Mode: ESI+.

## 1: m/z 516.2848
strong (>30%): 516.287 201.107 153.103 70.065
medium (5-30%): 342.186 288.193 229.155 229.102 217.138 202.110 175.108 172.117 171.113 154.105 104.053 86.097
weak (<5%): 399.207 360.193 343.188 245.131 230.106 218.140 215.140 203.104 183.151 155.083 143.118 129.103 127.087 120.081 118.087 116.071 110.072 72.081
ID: Ion C23H42N5O6S+, likely [M+H]+ of C23H41N5O6S; structure open. Likely class: Polypeptides. Estimated probability 0.99. Observed at 4.0 min.
Annotated peaks: 70.065 C4H8N+ | 72.081 C4H10N+ | 86.097 C5H12N+ | 104.053 C4H10NS+ | 129.103 C6H13N2O+ | 153.103 C8H13N2O+ | 171.113 C8H15N2O2+ | 175.108 C7H15N2O3+ | 217.138 C10H21N2OS+ | 229.155 C11H21N2O3+ | 399.207 C18H31N4O4S+ | 516.287 precursor
Ranked candidates for C23H41N5O6S [M+H]+: CSCCC(NC(=O)C1CCCN1)C(=O)NC(CC(C)C)C(=O)NCC(=O)NC(C(=O)O)C(C)C (in silico), p=0.13 | CCC(C)C(NC(=O)C(CCSC)NC(=O)C1CCCN1)C(=O)NCC(=O)NC(C(=O)O)C(C)C (in silico), p=0.03 | other, p=0.84

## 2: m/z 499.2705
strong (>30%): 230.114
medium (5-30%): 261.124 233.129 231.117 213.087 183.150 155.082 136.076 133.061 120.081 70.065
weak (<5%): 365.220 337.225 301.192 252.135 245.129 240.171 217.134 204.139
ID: Small ions: 155.082 C7H11N2O2+, 136.076 C8H10NO+, 70.065 C4H8N+. Commonly read as 70.065 (proline immonium), though other structures fit. No confident formula. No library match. Observed at 5.1 min.

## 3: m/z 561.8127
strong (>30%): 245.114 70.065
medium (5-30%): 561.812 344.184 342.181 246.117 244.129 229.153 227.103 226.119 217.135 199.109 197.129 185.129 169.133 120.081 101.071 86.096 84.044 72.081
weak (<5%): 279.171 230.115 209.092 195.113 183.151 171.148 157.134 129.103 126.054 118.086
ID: Small ions: 101.071 C4H9N2O+, 86.096 C5H12N+, 84.044 C4H6NO+, 72.081 C4H10N+, 70.065 C4H8N+. Commonly read as 86.096 (leucine or isoleucine immonium), 70.065 (proline immonium), though other structures fit. No confident formula. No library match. Observed at 5.9 min.

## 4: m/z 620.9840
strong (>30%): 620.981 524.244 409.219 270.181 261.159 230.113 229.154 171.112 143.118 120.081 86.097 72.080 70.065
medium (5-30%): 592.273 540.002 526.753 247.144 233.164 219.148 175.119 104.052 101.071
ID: Small ions: 143.118 C7H15N2O+, 101.071 C4H9N2O+, 86.097 C5H12N+, 72.080 C4H10N+, 70.065 C4H8N+. Commonly read as 86.097 (leucine or isoleucine immonium), 70.065 (proline immonium), though other structures fit. No confident formula. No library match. Observed at 7.6 min.

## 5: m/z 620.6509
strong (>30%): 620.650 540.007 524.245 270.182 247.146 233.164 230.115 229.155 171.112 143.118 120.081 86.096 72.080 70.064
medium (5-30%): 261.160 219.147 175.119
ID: Small ions: 143.118 C7H15N2O+, 86.096 C5H12N+, 70.064 C4H8N+. Commonly read as 86.096 (leucine or isoleucine immonium), 70.064 (proline immonium), though other structures fit. No confident formula. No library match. Observed at 7.7 min.

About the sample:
Sample origin: Burkholderia
Instrument: impact
Extract: solid-phase extraction
Strain: Burkholderia cenocepacia K56-2
Time: 48 h
Medium: LB
Title: Burkholderia trimethoprim LB
Keywords: Burkholderia, Trimethoprim
